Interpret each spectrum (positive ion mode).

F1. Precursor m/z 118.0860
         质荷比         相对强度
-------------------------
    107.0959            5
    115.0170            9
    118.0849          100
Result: Best ion formula, uncertain: C5H12NO2+. A better scan would help confirm this. It comes off at 3.7 min.

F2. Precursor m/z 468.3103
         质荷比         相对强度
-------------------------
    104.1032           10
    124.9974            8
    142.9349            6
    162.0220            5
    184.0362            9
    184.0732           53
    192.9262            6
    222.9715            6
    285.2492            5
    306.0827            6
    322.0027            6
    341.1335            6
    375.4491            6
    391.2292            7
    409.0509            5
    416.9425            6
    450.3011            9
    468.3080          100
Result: Best ion formula, uncertain: C22H47NO7P+. It comes off at 3.7 min.

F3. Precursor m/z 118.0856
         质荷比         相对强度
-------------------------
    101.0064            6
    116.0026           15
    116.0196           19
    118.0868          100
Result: Best ion formula, uncertain: C5H12NO2+. It comes off at 3.7 min.

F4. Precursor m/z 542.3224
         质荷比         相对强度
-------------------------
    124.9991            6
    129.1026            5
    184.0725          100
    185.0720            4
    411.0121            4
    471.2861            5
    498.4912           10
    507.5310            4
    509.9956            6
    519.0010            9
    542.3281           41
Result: Likely formula C28H48NO7P ([M+H]+, ion C28H49NO7P+). Class: Glycerophospholipids. It comes off at 3.7 min.
Annotated peaks: 542.3281 C28H49NO7P+ (precursor); 471.2861 C25H44O6P+ (C3H5NO lost); 184.0725 C5H15NO4P+; 124.9991 C2H6O4P+

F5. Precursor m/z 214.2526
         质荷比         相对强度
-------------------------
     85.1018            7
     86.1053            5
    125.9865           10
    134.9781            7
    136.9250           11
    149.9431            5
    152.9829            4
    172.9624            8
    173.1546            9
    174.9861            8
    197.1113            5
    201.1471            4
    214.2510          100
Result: Ion formula C14H32N+; adduct and structure open. It comes off at 3.7 min.

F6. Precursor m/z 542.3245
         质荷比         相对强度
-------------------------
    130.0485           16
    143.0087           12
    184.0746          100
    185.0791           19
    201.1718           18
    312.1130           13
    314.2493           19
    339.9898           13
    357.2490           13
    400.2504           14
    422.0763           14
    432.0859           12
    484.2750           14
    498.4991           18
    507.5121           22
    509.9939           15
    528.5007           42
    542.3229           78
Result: Best ion formula, uncertain: C28H49NO7P+. It comes off at 3.8 min.

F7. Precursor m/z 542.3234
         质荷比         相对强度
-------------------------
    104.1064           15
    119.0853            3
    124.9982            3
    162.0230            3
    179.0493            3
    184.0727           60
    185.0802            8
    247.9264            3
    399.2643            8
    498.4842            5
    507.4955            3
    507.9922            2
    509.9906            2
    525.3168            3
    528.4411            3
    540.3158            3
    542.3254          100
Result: Likely formula C28H48NO7P ([M+H]+, ion C28H49NO7P+). Class: Glycerophospholipids. It comes off at 3.8 min.
Annotated peaks: 542.3254 C28H49NO7P+ (precursor); 399.2643 C22H40O4P+; 185.0802 C9H13O4+; 184.0727 C5H15NO4P+; 179.0493 C13H7O+; 124.9982 C2H6O4P+; 119.0853 C9H11+; 104.1064 C5H14NO+

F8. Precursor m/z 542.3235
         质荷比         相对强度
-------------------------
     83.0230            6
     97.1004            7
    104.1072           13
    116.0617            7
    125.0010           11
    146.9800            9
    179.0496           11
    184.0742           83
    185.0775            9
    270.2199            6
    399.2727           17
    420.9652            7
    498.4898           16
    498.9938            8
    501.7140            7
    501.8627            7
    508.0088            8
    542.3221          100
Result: Likely the lipid LPC 20:5 (C28H48NO7P, [M+H]+). It comes off at 3.8 min.
Annotated peaks: 542.3221 C28H49NO7P+ (precursor); 270.2199 C19H28N+; 184.0742 C12H10NO+; 179.0496 C13H7O+; 104.1072 C5H14NO+; 97.1004 C7H13+

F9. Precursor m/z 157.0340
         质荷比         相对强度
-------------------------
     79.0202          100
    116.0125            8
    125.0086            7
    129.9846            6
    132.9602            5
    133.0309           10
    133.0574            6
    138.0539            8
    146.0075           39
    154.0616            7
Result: Best ion formula, uncertain: C4H13O2S2+. A better scan would help confirm this. It comes off at 3.8 min.
Annotated peaks: 125.0086 C3H9OS2+ (CH4O lost); 79.0202 C2H7OS+ (C2H6OS lost)

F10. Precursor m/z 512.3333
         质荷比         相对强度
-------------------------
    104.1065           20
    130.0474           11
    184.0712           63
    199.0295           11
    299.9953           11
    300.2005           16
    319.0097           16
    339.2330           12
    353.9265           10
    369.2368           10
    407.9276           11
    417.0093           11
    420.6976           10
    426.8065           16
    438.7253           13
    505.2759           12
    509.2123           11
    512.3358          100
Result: Best ion formula, uncertain: C24H51NO8P+. It comes off at 3.9 min.

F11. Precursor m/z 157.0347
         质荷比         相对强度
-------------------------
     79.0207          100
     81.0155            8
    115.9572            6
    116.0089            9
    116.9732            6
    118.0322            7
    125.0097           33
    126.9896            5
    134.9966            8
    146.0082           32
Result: Best ion formula, uncertain: C4H13O2S2+. It comes off at 3.9 min.
Annotated peaks: 125.0097 C3H9OS2+ (CH4O lost); 79.0207 C2H7OS+ (C2H6OS lost)

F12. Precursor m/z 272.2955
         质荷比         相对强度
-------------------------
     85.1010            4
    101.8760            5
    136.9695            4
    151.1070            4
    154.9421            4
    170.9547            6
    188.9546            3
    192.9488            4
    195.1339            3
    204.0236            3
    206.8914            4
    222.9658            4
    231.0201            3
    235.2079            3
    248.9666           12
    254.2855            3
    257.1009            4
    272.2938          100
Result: Mass differences fit H2O to 254.2855. Low-mass fragments fit 85.1010 C6H13+. It comes off at 3.9 min.

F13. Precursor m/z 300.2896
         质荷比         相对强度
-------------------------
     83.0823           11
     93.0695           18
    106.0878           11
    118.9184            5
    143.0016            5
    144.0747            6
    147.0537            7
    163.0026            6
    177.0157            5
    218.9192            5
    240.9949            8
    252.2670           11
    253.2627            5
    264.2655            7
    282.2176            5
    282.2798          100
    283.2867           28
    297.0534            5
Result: Likely formula C18H37NO2 ([M+H]+, ion C18H38NO2+). It comes off at 3.9 min.
Annotated peaks: 282.2798 C18H36NO+ (H2O lost); 264.2655 C18H34N+ (2 H2O lost); 252.2670 C17H34N+ (CH4O2 lost); 93.0695 C7H9+

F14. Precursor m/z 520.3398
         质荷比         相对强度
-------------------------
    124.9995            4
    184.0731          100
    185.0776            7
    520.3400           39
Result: Likely the lipid LPC 18:2 (C26H50NO7P, [M+H]+). It comes off at 4.0 min.
Annotated peaks: 520.3400 C26H51NO7P+ (precursor); 184.0731 C5H15NO4P+; 124.9995 C2H6O4P+

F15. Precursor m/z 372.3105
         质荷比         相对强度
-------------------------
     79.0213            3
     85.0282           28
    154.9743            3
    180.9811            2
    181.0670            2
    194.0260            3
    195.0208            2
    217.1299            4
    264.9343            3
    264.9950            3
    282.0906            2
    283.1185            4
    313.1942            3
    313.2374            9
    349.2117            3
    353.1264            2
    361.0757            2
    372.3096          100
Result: Best ion formula, uncertain: C21H42NO4+. It comes off at 4.0 min.
Annotated peaks: 372.3096 C21H42NO4+ (precursor); 313.2374 C18H33O4+ (C3H9N lost); 85.0282 C4H5O2+

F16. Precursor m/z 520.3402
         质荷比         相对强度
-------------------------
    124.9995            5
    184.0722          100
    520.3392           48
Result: Likely formula C26H50NO7P ([M+H]+, ion C26H51NO7P+). Class: Glycerophospholipids. It comes off at 4.1 min.
Annotated peaks: 520.3392 C26H51NO7P+ (precursor); 184.0722 C5H15NO4P+; 124.9995 C2H6O4P+

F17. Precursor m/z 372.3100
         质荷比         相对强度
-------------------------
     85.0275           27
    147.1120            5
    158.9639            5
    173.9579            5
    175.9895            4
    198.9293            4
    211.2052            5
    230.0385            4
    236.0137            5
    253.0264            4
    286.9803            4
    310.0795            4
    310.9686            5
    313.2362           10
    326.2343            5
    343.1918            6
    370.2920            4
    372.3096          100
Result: Ion formula C21H42NO4+; adduct and structure open. It comes off at 4.1 min.

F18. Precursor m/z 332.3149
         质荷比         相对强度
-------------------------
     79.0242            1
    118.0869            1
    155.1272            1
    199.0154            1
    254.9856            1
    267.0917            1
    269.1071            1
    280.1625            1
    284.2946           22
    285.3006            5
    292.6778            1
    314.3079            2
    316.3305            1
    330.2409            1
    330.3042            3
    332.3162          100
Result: Best ion formula, uncertain: C19H42NO3+. A better scan would help confirm this. It comes off at 4.1 min.
Annotated peaks: 332.3162 C19H42NO3+ (precursor); 284.2946 C18H38NO+ (CH4O2 lost); 118.0869 C5H12NO2+

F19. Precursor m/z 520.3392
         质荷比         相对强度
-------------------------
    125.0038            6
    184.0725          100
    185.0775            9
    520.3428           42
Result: A weak lead: LPC 18:2, C26H50NO7P, [M+H]+. A better scan would help confirm this. It comes off at 4.1 min.
Annotated peaks: 520.3428 C26H51NO7P+ (precursor); 184.0725 C5H15NO4P+

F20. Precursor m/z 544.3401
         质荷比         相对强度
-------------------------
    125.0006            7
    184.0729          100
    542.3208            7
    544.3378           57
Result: A weak lead: LPC 20:4, C28H50NO7P, [M+H]+. A better scan would help confirm this. It comes off at 4.1 min.
Annotated peaks: 544.3378 C28H51NO7P+ (precursor); 184.0729 C5H15NO4P+

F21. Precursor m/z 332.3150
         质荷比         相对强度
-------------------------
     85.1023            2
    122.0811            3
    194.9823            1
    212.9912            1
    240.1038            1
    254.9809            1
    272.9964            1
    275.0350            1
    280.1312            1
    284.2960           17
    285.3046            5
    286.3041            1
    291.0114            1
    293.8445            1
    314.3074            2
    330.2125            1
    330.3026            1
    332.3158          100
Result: Best ion formula, uncertain: C19H42NO3+. A better scan would help confirm this. It comes off at 4.1 min.

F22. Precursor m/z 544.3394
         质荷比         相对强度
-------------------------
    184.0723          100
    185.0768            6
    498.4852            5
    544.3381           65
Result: A weak lead: LPC 20:4, C28H50NO7P, [M+H]+. A better scan would help confirm this. It comes off at 4.1 min.
Annotated peaks: 544.3381 C28H51NO7P+ (precursor); 184.0723 C5H15NO4P+

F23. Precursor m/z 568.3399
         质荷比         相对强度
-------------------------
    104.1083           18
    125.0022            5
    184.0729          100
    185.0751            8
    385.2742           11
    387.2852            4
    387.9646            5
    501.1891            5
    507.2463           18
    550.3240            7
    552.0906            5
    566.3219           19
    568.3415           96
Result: Likely the lipid LPC 22:6 (C30H50NO7P, [M+H]+). A better scan would help confirm this. It comes off at 4.2 min.
Annotated peaks: 568.3415 C30H51NO7P+ (precursor); 550.3240 C30H49NO6P+ (H2O lost); 387.2852 C25H39O3+; 385.2742 C25H37O3+; 184.0729 C5H15NO4P+

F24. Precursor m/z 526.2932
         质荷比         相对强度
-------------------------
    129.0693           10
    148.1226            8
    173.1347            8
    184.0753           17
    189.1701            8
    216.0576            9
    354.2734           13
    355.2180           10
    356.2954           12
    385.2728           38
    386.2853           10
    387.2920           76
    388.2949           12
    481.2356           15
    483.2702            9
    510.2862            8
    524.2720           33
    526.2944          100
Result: Best ion formula, uncertain: C27H45NO7P+. It comes off at 4.3 min.

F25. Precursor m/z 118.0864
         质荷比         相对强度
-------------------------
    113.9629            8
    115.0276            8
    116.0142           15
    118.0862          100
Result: Ion formula C5H12NO2+; adduct and structure open. It comes off at 4.3 min.

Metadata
Source: Mus musculus
MS platform: Bruker impact HD (Q-TOF)
Study design: Maternal and fetal metabolites of pregnant mice at embryonic day 16.5 were profiled by LC-MS.
Time: embryonic day 16.5
Project: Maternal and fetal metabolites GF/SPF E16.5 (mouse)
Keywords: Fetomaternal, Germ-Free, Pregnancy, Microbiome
